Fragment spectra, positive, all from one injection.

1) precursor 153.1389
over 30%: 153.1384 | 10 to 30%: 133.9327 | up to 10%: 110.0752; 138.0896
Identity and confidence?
Ion formula probably C9H17N2+. This scan alone may not settle the call. RT 13.7 min.

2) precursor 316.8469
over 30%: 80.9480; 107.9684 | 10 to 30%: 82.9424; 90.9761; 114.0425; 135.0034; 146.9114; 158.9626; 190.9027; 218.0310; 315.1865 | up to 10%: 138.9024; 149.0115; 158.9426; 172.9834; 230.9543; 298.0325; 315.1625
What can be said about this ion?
Reads as inorganic or metal-containing ion. This scan alone may not settle the call. RT 13.4 min.

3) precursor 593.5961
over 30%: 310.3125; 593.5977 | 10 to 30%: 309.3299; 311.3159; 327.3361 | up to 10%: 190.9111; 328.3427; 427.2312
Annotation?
Tentative formulas, best first: C38H77N2O2+ (33% of fragment height). RT 12.3 min.

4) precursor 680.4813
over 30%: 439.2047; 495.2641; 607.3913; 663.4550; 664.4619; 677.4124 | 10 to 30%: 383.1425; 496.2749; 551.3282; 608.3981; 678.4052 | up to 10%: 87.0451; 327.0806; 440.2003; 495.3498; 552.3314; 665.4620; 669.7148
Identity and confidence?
Likely Tris(2,4-di-tert-butylphenyl)phosphate, CC(C)(C)c1ccc(OP(=O)(Oc2ccc(C(C)(C)C)cc2C(C)(C)C)Oc2ccc(C(C)(C)C)cc2C(C)(C)C)c(C(C)(C)C)c1 or a close isomer (C42H63O4P, [M+NH4]+). RT 12.9 min.
Chance of each structure for C42H63O4P [M+NH4]+: Tris(2,4-di-tert-butylphenyl)phosphate, CC(C)(C)c1ccc(OP(=O)(Oc2ccc(C(C)(C)C)cc2C(C)(C)C)Oc2ccc(C(C)(C)C)cc2C(C)(C)C)c(C(C)(C)C)c1, p=0.38 | other, p=0.62
Fragment ions: 383.1425 = C22H24O4P+ | 439.2047 = C26H32O4P+ | 440.2003 = C25H31NO4P+ | 495.2641 = C30H40O4P+ (loss of C12H27N) | 496.2749 = C30H41O4P+• | 551.3282 = C34H48O4P+ (loss of C8H19N) | 607.3913 = C38H56O4P+ (loss of C4H11N) | 608.3981 = C38H57O4P+• | 663.4550 = C42H64O4P+ (loss of NH3) | 664.4619 = C42H65O4P+•

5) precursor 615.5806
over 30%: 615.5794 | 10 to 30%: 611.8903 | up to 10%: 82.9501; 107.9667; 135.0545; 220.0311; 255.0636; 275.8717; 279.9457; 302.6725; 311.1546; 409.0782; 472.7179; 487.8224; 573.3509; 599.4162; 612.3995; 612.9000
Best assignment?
Composition C38H76N2NaO2+; not identified further. Another ion of the same compound would help confirm this. RT 12.3 min.

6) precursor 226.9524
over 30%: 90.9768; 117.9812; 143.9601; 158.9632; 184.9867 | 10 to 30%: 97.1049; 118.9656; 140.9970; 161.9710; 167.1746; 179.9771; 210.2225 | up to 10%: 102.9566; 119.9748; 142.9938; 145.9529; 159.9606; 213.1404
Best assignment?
Reads as inorganic or metal-containing ion. RT 13.2 min.

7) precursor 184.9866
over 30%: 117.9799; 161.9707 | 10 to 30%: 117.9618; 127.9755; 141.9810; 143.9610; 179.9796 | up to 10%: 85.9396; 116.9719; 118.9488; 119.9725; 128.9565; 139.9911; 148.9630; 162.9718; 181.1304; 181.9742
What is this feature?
Reads as inorganic or metal-containing ion. RT 12.8 min.

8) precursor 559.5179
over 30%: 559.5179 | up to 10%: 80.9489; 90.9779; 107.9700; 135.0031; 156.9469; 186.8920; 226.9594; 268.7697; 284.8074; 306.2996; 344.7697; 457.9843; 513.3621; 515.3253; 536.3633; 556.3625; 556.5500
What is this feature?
Composition C34H68N2NaO2+; not identified further. Another ion of the same compound would help confirm this. RT 12.7 min.

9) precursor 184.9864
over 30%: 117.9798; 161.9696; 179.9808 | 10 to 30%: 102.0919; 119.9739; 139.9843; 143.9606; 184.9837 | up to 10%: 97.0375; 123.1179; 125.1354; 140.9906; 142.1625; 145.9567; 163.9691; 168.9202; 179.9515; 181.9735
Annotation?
Reads as inorganic or metal-containing ion. RT 13.8 min.

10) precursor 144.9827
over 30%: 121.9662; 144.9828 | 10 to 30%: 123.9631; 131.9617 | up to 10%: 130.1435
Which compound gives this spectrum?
Reads as inorganic or metal-containing ion. RT 13.0 min.

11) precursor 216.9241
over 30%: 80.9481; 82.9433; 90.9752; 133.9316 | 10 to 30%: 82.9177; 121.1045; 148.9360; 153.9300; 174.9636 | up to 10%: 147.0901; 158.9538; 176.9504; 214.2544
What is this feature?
Probably not a sample metabolite as such: salt cluster ion, C2O2ClF3Na3+. RT 13.0 min.

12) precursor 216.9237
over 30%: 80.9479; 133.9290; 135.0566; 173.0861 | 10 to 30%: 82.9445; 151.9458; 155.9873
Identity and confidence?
Reads as inorganic or metal-containing ion. This scan alone may not settle the call. RT 12.6 min.

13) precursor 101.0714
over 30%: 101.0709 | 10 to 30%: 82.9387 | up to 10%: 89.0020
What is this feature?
Ion formula probably C4H9N2O+. This scan alone may not settle the call. RT 12.2 min.

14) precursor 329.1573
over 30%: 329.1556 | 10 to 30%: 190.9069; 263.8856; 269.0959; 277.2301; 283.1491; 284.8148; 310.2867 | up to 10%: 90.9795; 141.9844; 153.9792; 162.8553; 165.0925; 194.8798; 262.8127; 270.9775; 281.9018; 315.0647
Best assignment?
No confident match or formula. RT 12.4 min.

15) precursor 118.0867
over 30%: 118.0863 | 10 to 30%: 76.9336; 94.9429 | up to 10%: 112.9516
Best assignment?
Ion formula probably C5H12NO2+. This scan alone may not settle the call. RT 12.4 min.

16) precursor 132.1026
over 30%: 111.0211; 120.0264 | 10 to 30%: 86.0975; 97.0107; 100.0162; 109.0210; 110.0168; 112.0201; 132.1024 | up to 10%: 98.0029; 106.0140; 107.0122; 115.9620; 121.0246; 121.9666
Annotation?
Composition C6H14NO2+; not identified further. Much of the strong signal is not assigned to this ion. RT 12.5 min.

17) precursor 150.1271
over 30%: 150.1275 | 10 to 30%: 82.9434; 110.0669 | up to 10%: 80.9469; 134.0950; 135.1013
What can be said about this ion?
Ion formula probably C10H16N+. This scan alone may not settle the call. RT 12.8 min.

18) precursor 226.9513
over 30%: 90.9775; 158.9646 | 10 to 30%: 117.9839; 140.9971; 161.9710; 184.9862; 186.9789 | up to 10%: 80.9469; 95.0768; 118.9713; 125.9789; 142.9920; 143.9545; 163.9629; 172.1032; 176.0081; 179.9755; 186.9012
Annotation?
Reads as inorganic or metal-containing ion. RT 13.8 min.

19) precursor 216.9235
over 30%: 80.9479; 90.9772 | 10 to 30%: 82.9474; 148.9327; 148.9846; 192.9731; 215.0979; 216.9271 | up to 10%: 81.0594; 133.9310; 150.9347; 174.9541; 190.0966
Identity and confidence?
Probably not a sample metabolite as such: salt cluster ion, C2O2ClF3Na3+. RT 13.6 min.

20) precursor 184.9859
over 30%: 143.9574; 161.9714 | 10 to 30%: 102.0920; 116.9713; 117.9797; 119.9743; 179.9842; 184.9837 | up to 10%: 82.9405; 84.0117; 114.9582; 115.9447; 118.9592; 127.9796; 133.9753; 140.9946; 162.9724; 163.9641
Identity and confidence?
Reads as inorganic or metal-containing ion. RT 13.3 min.

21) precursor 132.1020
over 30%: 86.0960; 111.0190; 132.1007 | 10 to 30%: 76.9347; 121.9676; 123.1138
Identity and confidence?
Likely formula C6H13NO2 ([M+H]+, ion C6H14NO2+). Much of the strong signal is not assigned to this ion. RT 13.6 min.

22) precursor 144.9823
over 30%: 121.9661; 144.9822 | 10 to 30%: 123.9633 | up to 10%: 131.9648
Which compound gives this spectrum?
Reads as inorganic or metal-containing ion. RT 13.5 min.

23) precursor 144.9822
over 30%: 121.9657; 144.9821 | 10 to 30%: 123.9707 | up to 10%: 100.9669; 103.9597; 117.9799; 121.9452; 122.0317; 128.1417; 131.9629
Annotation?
Reads as inorganic or metal-containing ion. RT 12.5 min.

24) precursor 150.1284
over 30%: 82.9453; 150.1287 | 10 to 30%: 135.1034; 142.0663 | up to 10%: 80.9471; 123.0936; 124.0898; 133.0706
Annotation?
Ion formula probably C10H16N+. RT 13.4 min.

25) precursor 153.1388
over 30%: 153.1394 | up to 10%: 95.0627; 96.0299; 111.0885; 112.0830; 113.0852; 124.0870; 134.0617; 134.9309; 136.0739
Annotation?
Ion formula probably C9H17N2+. This scan alone may not settle the call. RT 13.2 min.

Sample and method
Organism: Mus musculus
Mass spectrometer: maXis
Run details: material: serum; treatment: poly I:C, Streptococcus
Data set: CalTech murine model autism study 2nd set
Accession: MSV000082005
